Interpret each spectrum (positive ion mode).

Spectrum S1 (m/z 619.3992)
>25%: 147.0439 [C9H7O2+]	165.0545 [C9H9O3+]	119.0490 [C8H7O+]	437.3415 [C30H45O2+]	119.0854 [C9H11+]	133.1011 [C10H13+]	95.0859 [C7H11+]	215.1796 [C16H23+]
5-25%: 107.0857 [C8H11+]	123.0441 [C7H7O2+]	203.1795 [C15H23+]	189.1635 [C14H21+]	201.1637 [C15H21+]	121.1013 [C9H13+]	175.1479 [C13H19+]	107.0494 [C7H7O+]	105.0700 [C8H9+]	159.1166 [C12H15+]	109.1016 [C8H13+]	93.0702 [C7H9+]	91.0546 [C7H7+]	81.0703 [C6H9+]	147.1167 [C11H15+]	261.1847 [C17H25O2+]	187.1479 [C14H19+]	161.1320 [C12H17+]	145.1011 [C11H13+]	123.1168 [C9H15+]
Result: Tentatively 3-O-cis-Coumaroylmaslinic acid, CC1(C)CCC2(C(=O)O)CCC3(C)C(=CCC4C5(C)CC(O)C(OC(=O)C=Cc6ccc(O)cc6)C(C)(C)C5CCC43C)C2C1 or a related isomer (C39H54O6, [M+H]+). Class: Prenol lipids. Observed at 6.7 min.
Possible structures for C39H54O6 [M+H]+ (probability): 3-O-cis-Coumaroylmaslinic acid, CC1(C)CCC2(C(=O)O)CCC3(C)C(=CCC4C5(C)CC(O)C(OC(=O)C=Cc6ccc(O)cc6)C(C)(C)C5CCC43C)C2C1 0.12; CC1CCC2(C(=O)O)CCC3(C)C(=CCC4C5(C)CC(O)C(OC(=O)C=Cc6ccc(O)cc6)C(C)(C)C5CCC43C)C2C1C 0.07; coumaroylhederagenin, CC1(C)CCC2(C(=O)O)CCC3(C)C(=CCC4C5(C)CCC(O)C(C)(COC(=O)C=Cc6ccc(O)cc6)C5CCC43C)C2C1 0.03; none of these 0.78

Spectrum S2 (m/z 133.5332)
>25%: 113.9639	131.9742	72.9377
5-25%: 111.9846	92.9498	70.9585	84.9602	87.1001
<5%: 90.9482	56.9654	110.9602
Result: Likely inorganic or metal-containing ion. Observed at 0.7 min.

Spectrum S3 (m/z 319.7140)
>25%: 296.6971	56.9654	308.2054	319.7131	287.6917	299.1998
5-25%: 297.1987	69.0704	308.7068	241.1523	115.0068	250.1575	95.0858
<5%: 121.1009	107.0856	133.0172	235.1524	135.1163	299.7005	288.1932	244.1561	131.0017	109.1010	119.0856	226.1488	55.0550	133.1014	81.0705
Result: By mass alone: 95.0858 C7H11+, 69.0704 C5H9+. Observed at 6.9 min.

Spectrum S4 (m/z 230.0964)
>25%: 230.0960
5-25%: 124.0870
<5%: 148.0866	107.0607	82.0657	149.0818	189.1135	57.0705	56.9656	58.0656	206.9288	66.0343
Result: Ranked ion formulas (unconfirmed): C9H16N3O2S+ (74% of fragment height). By mass alone: 124.0870 C6H10N3+, 107.0607 C6H7N2+, 82.0657 C5H8N+, 58.0656 C3H8N+, 57.0705 C4H9+. Observed at 6.3 min.

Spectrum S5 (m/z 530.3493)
>25%: 133.1012 [C10H13+]
5-25%: 149.0963 [C10H13O+]	91.0547 [C7H7+]	189.1126 [C9H17O4+]	171.1014 [C9H15O3+]	57.0707 [C4H9+]	69.0706 [C5H9+]	153.0912 [C9H13O2+]
<5%: 69.0342 [C4H5O+]	85.0652 [C5H9O+]	337.2000	79.0547	111.0800	55.0548	81.0704	147.0805	105.0702	67.0550	123.0817	127.0755	196.9436	95.0851	93.0700	195.8910
Result: Likely formula C31H44O6 ([M+NH4]+, ion C31H48NO6+). Class: Benzene and substituted derivatives. Observed at 7.5 min.

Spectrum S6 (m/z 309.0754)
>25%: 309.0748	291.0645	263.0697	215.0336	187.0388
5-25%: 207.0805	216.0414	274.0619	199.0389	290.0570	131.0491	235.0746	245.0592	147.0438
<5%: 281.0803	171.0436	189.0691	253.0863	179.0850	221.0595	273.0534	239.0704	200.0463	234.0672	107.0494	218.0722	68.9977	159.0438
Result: Likely formula C18H12O5 ([M+H]+, ion C18H13O5+). Observed at 7.0 min.

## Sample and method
Acquired on: Q Exactive Plus
Run details: material: backyard soil; setting: city: Durham; method: C18 reverse phase, positive mode, Q Exactive Plus; extract: methanol/dichloromethane/ethyl acetate/acetonitrile 1:1:1:1; state: NC
Dataset: Universtiy of Oklahoma USA soils 2019
